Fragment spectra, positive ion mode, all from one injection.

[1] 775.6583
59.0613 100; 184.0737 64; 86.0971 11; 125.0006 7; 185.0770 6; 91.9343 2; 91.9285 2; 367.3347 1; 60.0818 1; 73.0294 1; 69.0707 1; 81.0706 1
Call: Fragments with one fitting formula: 86.0971 C5H12N+, 59.0613 C2H7N2+. tR 14.8 min.

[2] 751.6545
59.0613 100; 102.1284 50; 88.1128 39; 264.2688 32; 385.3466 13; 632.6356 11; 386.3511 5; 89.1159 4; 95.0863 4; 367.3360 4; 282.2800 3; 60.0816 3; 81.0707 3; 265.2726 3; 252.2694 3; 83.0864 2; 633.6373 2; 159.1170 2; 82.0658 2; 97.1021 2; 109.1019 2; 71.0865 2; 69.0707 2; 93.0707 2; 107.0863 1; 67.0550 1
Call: Fragments with one fitting formula: 102.1284 C6H16N+, 88.1128 C5H14N+, 59.0613 C2H7N2+. Tentative formulas, best first: C45H87N2O6+ (score 0.09, explains 94%). tR 15.0 min.

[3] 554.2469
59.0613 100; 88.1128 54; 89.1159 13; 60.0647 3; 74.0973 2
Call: Fragments with one fitting formula: 88.1128 C5H14N+, 59.0613 C2H7N2+. tR 2.3 min.

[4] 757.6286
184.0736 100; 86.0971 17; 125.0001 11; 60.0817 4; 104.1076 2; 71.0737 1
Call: Ion C43H86N2O6P+, likely [M+H]+ of C43H85N2O6P; structure open. This scan alone may not settle the call. Estimated probability 0.72. tR 13.7 min.
Peaks:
86.0971 C5H12N+
125.0001 C2H6O4P+

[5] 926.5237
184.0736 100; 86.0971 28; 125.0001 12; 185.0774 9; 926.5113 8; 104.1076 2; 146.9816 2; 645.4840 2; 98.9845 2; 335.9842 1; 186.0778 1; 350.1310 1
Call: Ion formula probably C50H82KNO10P+. Estimated probability 0.50. tR 11.7 min.
Peaks:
86.0971 C5H12N+

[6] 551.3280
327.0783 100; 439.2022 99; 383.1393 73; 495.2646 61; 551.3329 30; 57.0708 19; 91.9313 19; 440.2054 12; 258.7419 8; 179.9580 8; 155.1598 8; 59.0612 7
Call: [M+H]+ of C34H47O4P; best candidate, uncertain: bis(2,4-ditert-butylphenyl) phenyl phosphate, CC(C)(C)c1ccc(OP(=O)(Oc2ccccc2)Oc2ccc(C(C)(C)C)cc2C(C)(C)C)c(C(C)(C)C)c1. Class: Organic phosphoric acids and derivatives. Estimated probability 0.67. tR 9.4 min.
Structure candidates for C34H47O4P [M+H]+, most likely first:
0.67 bis(2,4-ditert-butylphenyl) phenyl phosphate, CC(C)(C)c1ccc(OP(=O)(Oc2ccccc2)Oc2ccc(C(C)(C)C)cc2C(C)(C)C)c(C(C)(C)C)c1
0.33 not listed
Peaks:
57.0708 C4H9+
327.0783 C18H16O4P+
439.2022 C26H32O4P+
495.2646 C30H40O4P+ (loss of C4H8)
551.3329 C34H48O4P+ (precursor)

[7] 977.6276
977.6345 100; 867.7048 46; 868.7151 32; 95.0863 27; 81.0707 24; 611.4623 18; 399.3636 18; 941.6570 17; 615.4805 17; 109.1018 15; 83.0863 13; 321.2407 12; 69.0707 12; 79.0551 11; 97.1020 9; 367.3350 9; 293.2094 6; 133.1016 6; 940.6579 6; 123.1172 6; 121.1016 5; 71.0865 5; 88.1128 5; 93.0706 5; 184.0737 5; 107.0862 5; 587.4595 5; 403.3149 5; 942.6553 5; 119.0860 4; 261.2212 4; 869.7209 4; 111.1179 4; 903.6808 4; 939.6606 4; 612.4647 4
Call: Precursor loses HCl to 941.6570. Fragments with one fitting formula: 133.1016 C10H13+, 123.1172 C9H15+, 121.1016 C9H13+, 119.0860 C9H11+, 111.1179 C8H15+, 109.1018 C8H13+, 107.0862 C8H11+, 97.1020 C7H13+, 95.0863 C7H11+, 93.0706 C7H9+, 88.1128 C5H14N+, 83.0863 C6H11+, 81.0707 C6H9+, 79.0551 C6H7+, 71.0865 C5H11+, 69.0707 C5H9+. tR 14.8 min.

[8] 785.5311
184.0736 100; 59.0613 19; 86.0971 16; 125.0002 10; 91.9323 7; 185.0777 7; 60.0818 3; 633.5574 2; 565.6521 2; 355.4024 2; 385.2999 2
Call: Fragments with one fitting formula: 86.0971 C5H12N+, 59.0613 C2H7N2+. tR 8.3 min.

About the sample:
Source: Homo sapiens
MS platform: Q-Exactive
Preparation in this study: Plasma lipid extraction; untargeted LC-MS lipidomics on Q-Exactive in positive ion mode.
Material: plasma
Method: positive mode LC-MS, Q-Exactive
Clinical group: early-stage lung cancer
Study: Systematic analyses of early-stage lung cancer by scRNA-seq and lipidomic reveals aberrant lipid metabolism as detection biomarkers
